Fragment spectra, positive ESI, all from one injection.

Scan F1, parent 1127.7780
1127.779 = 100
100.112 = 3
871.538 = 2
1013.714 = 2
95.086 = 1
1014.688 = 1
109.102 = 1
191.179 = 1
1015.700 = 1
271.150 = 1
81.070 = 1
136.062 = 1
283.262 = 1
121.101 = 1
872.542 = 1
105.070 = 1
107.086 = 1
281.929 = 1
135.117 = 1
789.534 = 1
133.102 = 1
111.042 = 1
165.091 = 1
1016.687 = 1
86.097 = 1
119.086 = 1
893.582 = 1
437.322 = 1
Fragments with one fitting formula: 165.091 C10H13O2+, 119.086 C9H11+, 109.102 C8H13+, 107.086 C8H11+, 105.070 C8H9+, 100.112 C6H14N+, 95.086 C7H11+, 86.097 C5H12N+. No formula scored well. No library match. RT 12.2 min.

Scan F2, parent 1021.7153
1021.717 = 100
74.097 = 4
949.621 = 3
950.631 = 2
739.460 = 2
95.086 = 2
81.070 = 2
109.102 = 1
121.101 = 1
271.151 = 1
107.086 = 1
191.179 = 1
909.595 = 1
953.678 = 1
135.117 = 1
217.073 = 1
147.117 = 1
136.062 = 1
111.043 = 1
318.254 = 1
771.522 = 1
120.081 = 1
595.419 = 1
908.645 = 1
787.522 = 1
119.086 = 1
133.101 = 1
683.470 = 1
Fragments with one fitting formula: 120.081 C8H10N+, 119.086 C9H11+, 109.102 C8H13+, 107.086 C8H11+, 95.086 C7H11+. No formula scored well. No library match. RT 12.3 min.

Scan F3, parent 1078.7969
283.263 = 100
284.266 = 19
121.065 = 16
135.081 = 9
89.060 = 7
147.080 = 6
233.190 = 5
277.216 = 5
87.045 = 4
Fragments with one fitting formula: 135.081 C9H11O+, 121.065 C8H9O+, 89.060 C4H9O2+. No formula scored well. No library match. RT 12.3 min.

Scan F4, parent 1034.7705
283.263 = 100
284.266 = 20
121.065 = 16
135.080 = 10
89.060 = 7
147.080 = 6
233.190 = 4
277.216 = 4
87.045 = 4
Fragments with one fitting formula: 135.080 C9H11O+, 121.065 C8H9O+, 89.060 C4H9O2+. No formula scored well. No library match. RT 12.3 min.

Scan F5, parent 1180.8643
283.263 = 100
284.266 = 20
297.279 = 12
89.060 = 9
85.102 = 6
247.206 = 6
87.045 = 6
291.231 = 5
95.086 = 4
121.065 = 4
Fragments with one fitting formula: 89.060 C4H9O2+, 87.045 C4H7O2+, 85.102 C6H13+. No formula scored well. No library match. RT 12.3 min.

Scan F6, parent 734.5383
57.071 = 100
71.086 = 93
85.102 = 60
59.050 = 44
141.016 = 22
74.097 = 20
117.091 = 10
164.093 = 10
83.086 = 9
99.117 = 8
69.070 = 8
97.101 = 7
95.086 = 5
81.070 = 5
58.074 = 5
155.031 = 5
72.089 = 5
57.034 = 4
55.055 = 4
Fragments with one fitting formula: 164.093 C7H10N5+, 117.091 C6H13O2+, 99.117 C7H15+, 97.101 C7H13+, 95.086 C7H11+, 85.102 C6H13+, 83.086 C6H11+, 74.097 C4H12N+, 69.070 C5H9+. No formula scored well. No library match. RT 12.3 min.

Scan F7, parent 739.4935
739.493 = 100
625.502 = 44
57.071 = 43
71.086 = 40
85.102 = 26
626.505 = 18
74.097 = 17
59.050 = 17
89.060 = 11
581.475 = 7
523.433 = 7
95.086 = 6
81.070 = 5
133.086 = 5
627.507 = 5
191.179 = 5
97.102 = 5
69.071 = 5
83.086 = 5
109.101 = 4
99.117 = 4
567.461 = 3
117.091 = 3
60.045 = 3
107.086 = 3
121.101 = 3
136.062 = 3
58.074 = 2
Fragments with one fitting formula: 117.091 C6H13O2+, 109.101 C8H13+, 107.086 C8H11+, 99.117 C7H15+, 97.102 C7H13+, 85.102 C6H13+, 81.070 C6H9+, 60.045 C2H6NO+. No formula scored well. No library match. RT 12.3 min.

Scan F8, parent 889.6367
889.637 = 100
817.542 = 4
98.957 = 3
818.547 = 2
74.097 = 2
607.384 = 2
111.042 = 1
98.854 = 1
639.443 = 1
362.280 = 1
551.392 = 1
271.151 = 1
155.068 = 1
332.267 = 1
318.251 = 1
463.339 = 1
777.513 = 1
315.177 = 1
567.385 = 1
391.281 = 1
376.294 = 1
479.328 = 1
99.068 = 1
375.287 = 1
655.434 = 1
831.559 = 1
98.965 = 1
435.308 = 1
Ion formula probably C50H90NaO11+. This ion alone may not settle the call. RT 12.4 min.

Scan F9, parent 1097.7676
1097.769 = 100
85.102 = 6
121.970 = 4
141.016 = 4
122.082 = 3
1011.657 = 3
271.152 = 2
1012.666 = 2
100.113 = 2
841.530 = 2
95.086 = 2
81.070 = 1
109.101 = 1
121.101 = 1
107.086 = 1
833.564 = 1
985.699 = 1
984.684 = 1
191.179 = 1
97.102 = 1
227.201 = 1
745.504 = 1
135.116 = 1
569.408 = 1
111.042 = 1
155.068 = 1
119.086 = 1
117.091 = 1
Fragments with one fitting formula: 122.082 C4H12NO3+, 119.086 C9H11+, 117.091 C6H13O2+, 109.101 C8H13+, 107.086 C8H11+, 100.113 C6H14N+, 97.102 C7H13+, 95.086 C7H11+, 85.102 C6H13+, 81.070 C6H9+. No formula scored well. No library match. RT 12.4 min.

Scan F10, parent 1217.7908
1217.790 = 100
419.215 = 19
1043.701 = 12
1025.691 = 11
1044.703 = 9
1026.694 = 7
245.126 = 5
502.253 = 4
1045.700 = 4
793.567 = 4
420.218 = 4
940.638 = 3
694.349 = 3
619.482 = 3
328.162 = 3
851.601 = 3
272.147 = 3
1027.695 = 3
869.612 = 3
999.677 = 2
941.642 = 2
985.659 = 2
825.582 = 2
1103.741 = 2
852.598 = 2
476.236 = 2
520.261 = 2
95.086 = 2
No formula scored well. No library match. RT 12.4 min.

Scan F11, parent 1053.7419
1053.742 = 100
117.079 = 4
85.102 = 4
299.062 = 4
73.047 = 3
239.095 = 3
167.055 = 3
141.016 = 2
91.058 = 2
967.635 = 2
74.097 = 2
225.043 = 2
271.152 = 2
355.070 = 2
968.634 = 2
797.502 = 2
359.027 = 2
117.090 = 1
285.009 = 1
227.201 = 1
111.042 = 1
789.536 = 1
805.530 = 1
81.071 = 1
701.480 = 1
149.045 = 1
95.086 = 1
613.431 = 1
Fragments with one fitting formula: 149.045 C5H9O5+, 95.086 C7H11+, 85.102 C6H13+. No formula scored well. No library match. RT 12.4 min.

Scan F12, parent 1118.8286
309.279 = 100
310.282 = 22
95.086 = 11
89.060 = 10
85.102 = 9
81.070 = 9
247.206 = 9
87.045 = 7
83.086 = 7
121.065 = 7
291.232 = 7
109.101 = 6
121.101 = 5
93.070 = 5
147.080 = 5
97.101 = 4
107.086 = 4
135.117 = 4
Fragments with one fitting formula: 121.065 C8H9O+, 109.101 C8H13+, 95.086 C7H11+, 89.060 C4H9O2+, 87.045 C4H7O2+, 85.102 C6H13+, 83.086 C6H11+, 81.070 C6H9+. No formula scored well. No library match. RT 12.4 min.

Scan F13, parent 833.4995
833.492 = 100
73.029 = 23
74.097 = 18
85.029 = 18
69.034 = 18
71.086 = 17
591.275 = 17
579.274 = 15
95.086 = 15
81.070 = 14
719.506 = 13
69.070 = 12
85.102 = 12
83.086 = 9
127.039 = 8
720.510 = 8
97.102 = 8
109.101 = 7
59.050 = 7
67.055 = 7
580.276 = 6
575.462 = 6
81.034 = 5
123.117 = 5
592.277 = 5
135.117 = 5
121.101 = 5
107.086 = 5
Fragments with one fitting formula: 127.039 C6H7O3+, 109.101 C8H13+, 107.086 C8H11+, 97.102 C7H13+, 95.086 C7H11+, 85.102 C6H13+, 85.029 C4H5O2+, 81.070 C6H9+, 74.097 C4H12N+. No formula scored well. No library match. RT 12.4 min.

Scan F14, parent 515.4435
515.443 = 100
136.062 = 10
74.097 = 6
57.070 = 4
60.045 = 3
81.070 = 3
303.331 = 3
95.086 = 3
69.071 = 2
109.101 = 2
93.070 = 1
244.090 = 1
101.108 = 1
Fragments with one fitting formula: 109.101 C8H13+, 95.086 C7H11+, 93.070 C7H9+, 81.070 C6H9+, 74.097 C4H12N+, 60.045 C2H6NO+, 57.070 C4H9+. No formula scored well. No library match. RT 12.5 min.

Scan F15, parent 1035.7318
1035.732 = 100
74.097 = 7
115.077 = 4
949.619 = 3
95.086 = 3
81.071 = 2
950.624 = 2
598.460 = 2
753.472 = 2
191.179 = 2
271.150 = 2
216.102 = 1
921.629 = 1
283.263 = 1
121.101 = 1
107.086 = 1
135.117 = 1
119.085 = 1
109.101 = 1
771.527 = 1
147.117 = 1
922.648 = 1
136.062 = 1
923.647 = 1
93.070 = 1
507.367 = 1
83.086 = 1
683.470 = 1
Fragments with one fitting formula: 119.085 C9H11+, 109.101 C8H13+, 107.086 C8H11+, 95.086 C7H11+, 93.070 C7H9+, 83.086 C6H11+, 74.097 C4H12N+. No formula scored well. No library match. RT 12.5 min.

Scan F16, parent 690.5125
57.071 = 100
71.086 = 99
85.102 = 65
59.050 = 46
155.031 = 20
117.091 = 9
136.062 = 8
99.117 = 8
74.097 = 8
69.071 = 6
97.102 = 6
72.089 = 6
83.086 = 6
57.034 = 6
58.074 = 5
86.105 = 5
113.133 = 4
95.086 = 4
Fragments with one fitting formula: 117.091 C6H13O2+, 99.117 C7H15+, 97.102 C7H13+, 85.102 C6H13+, 83.086 C6H11+. No formula scored well. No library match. RT 12.6 min.

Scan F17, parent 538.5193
74.097 = 100 C4H12N+
89.060 = 15
57.071 = 12 C4H9+
133.086 = 7
250.253 = 5 C17H32N+
75.100 = 4
Ion formula probably C34H68NO3+. RT 12.6 min.

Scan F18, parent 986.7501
309.279 = 100 C20H37O2+
310.282 = 23
71.086 = 16 C5H11+
69.071 = 10 C5H9+
95.086 = 9 C7H11+
85.102 = 9 C6H13+
247.205 = 9 C17H27O+
83.086 = 8 C6H11+
89.060 = 8
81.070 = 8 C6H9+
291.232 = 7 C19H31O2+
121.065 = 7 C8H9O+
74.097 = 6
87.045 = 6 C4H7O2+
97.102 = 5 C7H13+
109.101 = 5 C8H13+
147.080 = 5 C10H11O+
93.070 = 5 C7H9+
100.112 = 5
Ion formula probably C55H104NO13+. RT 12.6 min.
Chance of each structure for C55H100O13 [M+NH4]+: 0.17 CCCCCCCCC=CCCCCCCCC(=O)OCCOCCOCCOCCOCCOCCOCCOCCOCCOCCOCCOc1ccc(CCCCCCCCC)cc1 (in silico); 0.83 other

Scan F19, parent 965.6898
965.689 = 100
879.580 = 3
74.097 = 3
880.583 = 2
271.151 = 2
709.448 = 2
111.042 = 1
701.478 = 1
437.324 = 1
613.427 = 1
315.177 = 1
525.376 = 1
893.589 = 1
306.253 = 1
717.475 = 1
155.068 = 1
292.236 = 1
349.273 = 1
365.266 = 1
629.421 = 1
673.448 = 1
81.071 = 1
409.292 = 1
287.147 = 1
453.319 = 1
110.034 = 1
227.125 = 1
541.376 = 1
Fragments with one fitting formula: 74.097 C4H12N+. No formula scored well. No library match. RT 12.6 min.

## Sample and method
Source given for the study: environmental samples
Instrument: Q Exactive HF
Preparation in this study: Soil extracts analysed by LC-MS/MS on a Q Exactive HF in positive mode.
Material: forest soil
Method: positive mode LC-MS/MS, Q Exactive HF
Setting: forest
Dataset: Tuebingen Forest Soil Meta-Metabolome
MassIVE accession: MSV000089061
